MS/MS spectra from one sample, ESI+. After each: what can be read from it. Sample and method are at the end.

{"title": 1, "selected_ion_mz": 1052.5464, "mz_values": [491.2509, 735.3716, 1052.5457, 326.1716, 736.3746, 227.1031, 492.2538, 806.4091, 570.2928, 471.2246], "intensity_values": [100.0, 78.8, 57.4, 40.8, 35.1, 34.3, 27.2, 21.9, 19.4, 16.9], "ann": ["", "C38H51N6O9+", "C55H74N9O12+ (precursor)", "", "", "C10H15N2O4+", "", "", "", ""]}
Interpretation: Tentatively CC(NC(=O)C(NC(=O)C(N)Cc1ccccc1)C(C)C)C(=O)N1CCCC1C(=O)NC(Cc1ccccc1)C(=O)N1CCCC1C(=O)NC(CCC(=O)O)C(=O)NC(C(=O)NC(Cc1ccccc1)C(=O)O)C(C)C or a related isomer (C55H73N9O12, [M+H]+). Class: Carboxylic acids and derivatives. Confidence 0.67. Retention time: 5.1 min.
Possible structures for C55H73N9O12 [M+H]+ (probability): CC(NC(=O)C(NC(=O)C(N)Cc1ccccc1)C(C)C)C(=O)N1CCCC1C(=O)NC(Cc1ccccc1)C(=O)N1CCCC1C(=O)NC(CCC(=O)O)C(=O)NC(C(=O)NC(Cc1ccccc1)C(=O)O)C(C)C (67%) | not listed (33%)

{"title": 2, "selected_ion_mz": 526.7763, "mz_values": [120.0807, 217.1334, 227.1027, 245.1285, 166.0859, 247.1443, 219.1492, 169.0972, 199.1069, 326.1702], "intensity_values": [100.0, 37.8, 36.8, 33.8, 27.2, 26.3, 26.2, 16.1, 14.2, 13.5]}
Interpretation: Small ions: 169.0972 C8H13N2O2+, 120.0807 C8H10N+. Retention time: 5.2 min.

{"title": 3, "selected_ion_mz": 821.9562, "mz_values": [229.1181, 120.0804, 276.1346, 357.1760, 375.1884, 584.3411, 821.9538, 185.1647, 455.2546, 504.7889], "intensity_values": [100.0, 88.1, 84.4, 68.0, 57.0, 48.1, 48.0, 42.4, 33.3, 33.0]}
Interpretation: Small ions: 120.0804 C8H10N+. Retention time: 5.2 min.

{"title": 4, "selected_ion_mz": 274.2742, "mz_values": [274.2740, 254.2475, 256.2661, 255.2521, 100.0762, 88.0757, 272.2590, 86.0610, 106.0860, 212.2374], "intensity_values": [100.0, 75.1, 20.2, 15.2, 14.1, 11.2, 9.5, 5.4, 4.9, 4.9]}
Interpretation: Ion formula C16H36NO2+; adduct and structure open. Retention time: 6.0 min.

{"title": 5, "selected_ion_mz": 542.3246, "mz_values": [184.0735, 540.2933, 185.0725, 540.7904, 146.9815, 86.0963, 481.2348, 124.9997], "intensity_values": [100.0, 20.8, 12.7, 9.1, 6.6, 6.1, 5.8, 5.3], "ann": ["C5H15NO4P+", "", "", "", "", "C5H12N+", "", "C2H6O4P+"]}
Interpretation: Probably LPC 20:5, C28H48NO7P, as [M+H]+. Confidence 0.82. Retention time: 6.6 min.

{"title": 6, "selected_ion_mz": 540.3065, "mz_values": [184.0733, 104.1080, 481.2316, 146.9806, 86.0981, 482.2344, 185.0751, 125.0001, 524.3148, 540.3069], "intensity_values": [100.0, 28.6, 25.5, 13.5, 10.5, 8.8, 7.2, 6.9, 4.6, 3.5], "ann": ["", "C5H14NO+", "C23H39NaO7P+", "", "", "", "", "", "", "C26H48NNaO7P+ (precursor)"]}
Interpretation: Ion formula probably C26H48NNaO7P+. Confidence 0.63. Retention time: 6.7 min.

{"title": 7, "selected_ion_mz": 640.3454, "mz_values": [337.2744, 283.0193, 334.1429, 338.2800, 220.0386, 188.0913, 361.2713, 522.2513, 339.2794, 137.1324], "intensity_values": [100.0, 39.5, 27.7, 25.8, 19.2, 10.7, 5.4, 5.0, 4.8, 4.5], "ann": ["C21H37O3+", "", "C21H20NO3+", "", "", "C8H14NO4+", "", "", "", "C10H17+"]}
Interpretation: Tentatively CCCCCC=CCC=CCCCCCCCC(=O)OCC(O)COP(=O)(O)OCCNCC1(O)OCC(O)C(O)C1O or a related isomer (C29H54NO12P, [M+H]+). A better scan would help confirm this. Confidence 0.50. Retention time: 6.7 min.
Possible structures for C29H54NO12P [M+H]+ (probability): CCCCCC=CCC=CCCCCCCCC(=O)OCC(O)COP(=O)(O)OCCNCC1(O)OCC(O)C(O)C1O (36%) | CCCCCC=CCC=CCCCCCCCC(=O)OC(CO)COP(=O)(O)OCCNCC1(O)OCC(O)C(O)C1O (22%) | Hexosyl LPE 18:2, CCCCCC=CCC=CCCCCCCCC(=O)OC(CO)COP(=O)(O)OCCNC1OC(CO)C(O)C(O)C1O (5%) | not listed (37%)

{"title": 8, "selected_ion_mz": 664.3468, "mz_values": [361.2748, 362.2759, 220.0363, 188.0914, 203.1803, 133.1013, 268.0580, 286.0665, 129.0572, 337.2730], "intensity_values": [100.0, 33.8, 17.5, 13.4, 7.4, 5.5, 5.2, 4.9, 4.4, 4.4], "ann": ["C23H37O3+", "", "C7H11NO5P+", "C8H14NO4+", "C15H23+", "C10H13+", "C8H15NO7P+", "", "", "C21H37O3+"]}
Interpretation: C31H55NO12P+; most likely C31H54NO12P as [M+H]+. No structure assigned. Confidence 0.87. Retention time: 6.7 min.
Possible structures for C31H54NO12P [M+H]+ (probability): CCCCCC=CCC=CCC=CCC=CCCCC(=O)OC(CO)COP(=O)(O)OCCNCC1(O)OCC(O)C(O)C1O (in silico) (15%) | CCCCCC=CCC=CCC=CCC=CCCCC(=O)OCC(O)COP(=O)(O)OCCNCC1(O)OCC(O)C(O)C1O (in silico) (6%) | not listed (79%)

{"title": 9, "selected_ion_mz": 478.2939, "mz_values": [306.2792, 307.2829, 184.0746], "intensity_values": [100.0, 24.1, 10.2], "ann": ["C20H36NO+", "", ""]}
Interpretation: Tentatively GP-NAE 18:2, CCCCCC=CCC=CCCCCCCCC(=O)NCCOP(=O)(O)OCC(O)CO or a related isomer (C23H44NO7P, [M+H]+). Class: Glycerophospholipids. Confidence 0.58. Retention time: 6.7 min.
Possible structures for C23H44NO7P [M+H]+ (probability): GP-NAE 18:2, CCCCCC=CCC=CCCCCCCCC(=O)NCCOP(=O)(O)OCC(O)CO (58%) | not listed (42%)

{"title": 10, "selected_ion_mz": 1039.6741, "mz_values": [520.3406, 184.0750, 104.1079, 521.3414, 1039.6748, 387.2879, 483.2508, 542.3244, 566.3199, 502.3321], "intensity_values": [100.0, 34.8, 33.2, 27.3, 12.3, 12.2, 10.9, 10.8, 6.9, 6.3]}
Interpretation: Ion formula C52H101N2O14P2+; adduct and structure open. This ion alone may not settle the call. Some main peaks are unassigned, so the spectrum may be mixed. Retention time: 7.0 min.

{"title": 11, "selected_ion_mz": 544.3400, "mz_values": [184.0736, 483.2498, 104.1071, 544.3367, 146.9819, 125.0013, 484.2511, 185.0750, 526.3303, 86.0964], "intensity_values": [100.0, 24.9, 23.6, 10.8, 10.1, 9.8, 7.0, 4.9, 4.5, 3.9], "ann": ["C5H15NO4P+", "", "C5H14NO+", "", "", "", "", "", "C28H49NO6P+", ""]}
Interpretation: Probably LPC 20:4, C28H50NO7P, as [M+H]+. Confidence 0.73. Retention time: 7.0 min.

{"title": 12, "selected_ion_mz": 520.3402, "mz_values": [184.0734, 146.9819, 313.2742, 459.2475, 104.1073, 520.3376, 314.2785, 460.2531, 518.3203, 86.0961], "intensity_values": [100.0, 46.2, 45.0, 25.5, 20.5, 11.8, 8.0, 7.7, 7.5, 7.4], "ann": ["C5H15NO4P+", "", "C19H37O3+", "", "C5H14NO+", "C26H51NO7P+ (precursor)", "", "", "", "C5H12N+"]}
Interpretation: Tentatively the lipid LPC 18:2 (C26H50NO7P, [M+H]+). Confidence 0.54. Retention time: 7.0 min.

{"title": 13, "selected_ion_mz": 692.3774, "mz_values": [389.3061, 390.3067, 184.0731, 220.0359, 188.0941, 104.1064, 286.0695, 459.2437, 608.3300, 304.0785], "intensity_values": [100.0, 25.7, 16.5, 13.6, 6.3, 4.8, 3.9, 3.9, 3.6, 3.6], "ann": ["C25H41O3+", "", "C5H15NO4P+", "C11H8O5+•", "", "C5H14NO+", "", "", "", ""]}
Interpretation: C33H59NO12P+; most likely C33H58NO12P as [M+H]+. No structure assigned. Class: Glycerophospholipids. Confidence 0.76. Retention time: 7.1 min.
Possible structures for C33H58NO12P [M+H]+ (probability): CCCCCC=CCC=CCC=CCC=CCCCCCC(=O)OC(CO)COP(=O)(O)OCCNCC1(O)OCC(O)C(O)C1O (in silico) (11%) | CCCCCC=CCC=CCC=CCC=CCCCCCC(=O)OCC(O)COP(=O)(O)OCCNCC1(O)OCC(O)C(O)C1O (in silico) (3%) | not listed (86%)

{"title": 14, "selected_ion_mz": 528.3087, "mz_values": [389.3059, 390.3104, 107.0858, 95.0866, 358.3095, 93.0701, 387.2926, 136.0762, 216.0601, 464.2237], "intensity_values": [100.0, 14.6, 7.9, 5.8, 5.2, 4.9, 4.5, 3.5, 3.5, 3.4], "ann": ["C25H41O3+", "", "C8H11+", "C7H11+", "C24H40NO+", "C7H9+", "", "", "", ""]}
Interpretation: Ion formula probably C27H47NO7P+. Class: Glycerophospholipids. A better scan would help confirm this. Confidence 0.86. Retention time: 7.2 min.

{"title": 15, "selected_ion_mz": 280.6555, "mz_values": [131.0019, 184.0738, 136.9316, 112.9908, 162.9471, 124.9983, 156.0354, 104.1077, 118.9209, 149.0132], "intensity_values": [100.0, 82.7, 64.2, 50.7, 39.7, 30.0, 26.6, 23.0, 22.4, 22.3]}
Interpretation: Reads as inorganic or metal-containing ion. A better scan would help confirm this. Confidence 0.78. Retention time: 7.3 min.

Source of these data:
Source given for the study: food metagenome
MS platform: maXis
Preparation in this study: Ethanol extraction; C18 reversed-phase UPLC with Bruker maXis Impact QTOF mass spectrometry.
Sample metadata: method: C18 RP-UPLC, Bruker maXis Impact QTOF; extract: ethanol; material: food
Dataset: ONR - Human Diet - QTOF
Keywords: food
